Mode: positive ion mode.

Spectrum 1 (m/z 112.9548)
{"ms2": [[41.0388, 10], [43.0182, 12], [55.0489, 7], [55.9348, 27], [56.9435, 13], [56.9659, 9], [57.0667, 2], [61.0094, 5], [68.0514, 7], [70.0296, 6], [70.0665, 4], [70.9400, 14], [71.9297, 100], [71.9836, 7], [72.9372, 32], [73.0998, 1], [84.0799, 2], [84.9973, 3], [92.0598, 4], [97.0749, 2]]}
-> Reads as inorganic or metal-containing ion. (p = 0.80).

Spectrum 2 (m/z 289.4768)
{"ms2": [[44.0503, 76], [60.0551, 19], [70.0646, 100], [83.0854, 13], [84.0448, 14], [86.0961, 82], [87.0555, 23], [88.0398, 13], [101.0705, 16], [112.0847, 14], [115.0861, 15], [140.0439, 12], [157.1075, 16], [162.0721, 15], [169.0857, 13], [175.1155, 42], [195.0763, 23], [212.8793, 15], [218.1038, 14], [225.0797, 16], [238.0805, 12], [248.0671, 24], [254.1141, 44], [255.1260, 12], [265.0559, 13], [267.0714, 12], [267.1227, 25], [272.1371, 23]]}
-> By mass alone: 87.0555 C3H7N2O+, 86.0961 C5H12N+, 70.0646 C4H8N+. Formula: undetermined. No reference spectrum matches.

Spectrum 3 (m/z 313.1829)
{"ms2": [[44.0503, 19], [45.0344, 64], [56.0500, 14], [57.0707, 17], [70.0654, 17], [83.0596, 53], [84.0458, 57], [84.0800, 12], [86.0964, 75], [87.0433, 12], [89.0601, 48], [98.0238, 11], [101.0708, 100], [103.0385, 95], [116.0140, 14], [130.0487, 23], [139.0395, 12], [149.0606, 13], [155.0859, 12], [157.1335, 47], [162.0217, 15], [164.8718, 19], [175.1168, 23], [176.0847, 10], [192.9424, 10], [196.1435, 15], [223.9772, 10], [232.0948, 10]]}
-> By mass alone: 103.0385 C4H7O3+, 101.0708 C4H9N2O+, 86.0964 C5H12N+. Formula: undetermined. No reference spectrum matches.

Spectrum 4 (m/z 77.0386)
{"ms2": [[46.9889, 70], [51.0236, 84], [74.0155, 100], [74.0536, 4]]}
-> Ion formula probably C6H5+.

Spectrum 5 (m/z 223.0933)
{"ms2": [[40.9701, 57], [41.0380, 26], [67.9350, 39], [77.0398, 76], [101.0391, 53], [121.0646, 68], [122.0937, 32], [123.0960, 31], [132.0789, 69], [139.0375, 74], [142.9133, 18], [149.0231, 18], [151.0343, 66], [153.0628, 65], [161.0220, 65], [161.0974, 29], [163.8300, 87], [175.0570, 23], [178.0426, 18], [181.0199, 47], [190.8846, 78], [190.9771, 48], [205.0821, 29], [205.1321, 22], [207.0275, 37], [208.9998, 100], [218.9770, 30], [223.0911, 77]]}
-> Neutral losses: H2O to 205.0821. Formula: undetermined. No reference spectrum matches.

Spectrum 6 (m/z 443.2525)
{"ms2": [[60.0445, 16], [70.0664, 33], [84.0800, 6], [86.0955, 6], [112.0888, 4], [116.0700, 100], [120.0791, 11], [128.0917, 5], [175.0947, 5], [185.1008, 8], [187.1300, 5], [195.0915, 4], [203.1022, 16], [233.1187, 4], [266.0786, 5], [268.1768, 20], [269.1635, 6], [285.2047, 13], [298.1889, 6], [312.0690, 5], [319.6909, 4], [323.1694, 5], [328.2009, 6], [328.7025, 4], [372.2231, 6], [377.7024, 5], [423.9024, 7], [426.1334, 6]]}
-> By mass alone: 116.0700 C5H10NO2+, 60.0445 C2H6NO+. Formula: undetermined. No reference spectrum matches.

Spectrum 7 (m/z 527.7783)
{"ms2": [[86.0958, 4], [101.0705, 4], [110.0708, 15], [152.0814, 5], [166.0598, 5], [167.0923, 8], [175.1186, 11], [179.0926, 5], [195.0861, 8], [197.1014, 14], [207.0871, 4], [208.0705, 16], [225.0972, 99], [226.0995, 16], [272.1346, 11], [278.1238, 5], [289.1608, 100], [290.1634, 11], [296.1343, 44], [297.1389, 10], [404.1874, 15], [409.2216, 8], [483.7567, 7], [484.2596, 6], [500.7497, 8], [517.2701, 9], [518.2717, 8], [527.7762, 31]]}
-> By mass alone: 167.0923 C7H11N4O+, 110.0708 C5H8N3+. Formula: undetermined. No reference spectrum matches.

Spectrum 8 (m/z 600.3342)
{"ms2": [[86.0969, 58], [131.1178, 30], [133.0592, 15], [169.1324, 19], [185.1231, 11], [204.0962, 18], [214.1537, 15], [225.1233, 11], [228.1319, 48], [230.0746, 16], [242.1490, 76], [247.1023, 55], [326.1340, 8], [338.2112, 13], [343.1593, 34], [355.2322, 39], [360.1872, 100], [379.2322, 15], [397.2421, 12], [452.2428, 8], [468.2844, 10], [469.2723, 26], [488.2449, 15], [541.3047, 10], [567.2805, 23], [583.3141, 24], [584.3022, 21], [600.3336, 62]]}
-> By mass alone: 131.1178 C6H15N2O+. Formula: undetermined. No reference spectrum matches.

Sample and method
Organism: Homo sapiens
MS platform: 6545 Q-TOF LC/MS
Study: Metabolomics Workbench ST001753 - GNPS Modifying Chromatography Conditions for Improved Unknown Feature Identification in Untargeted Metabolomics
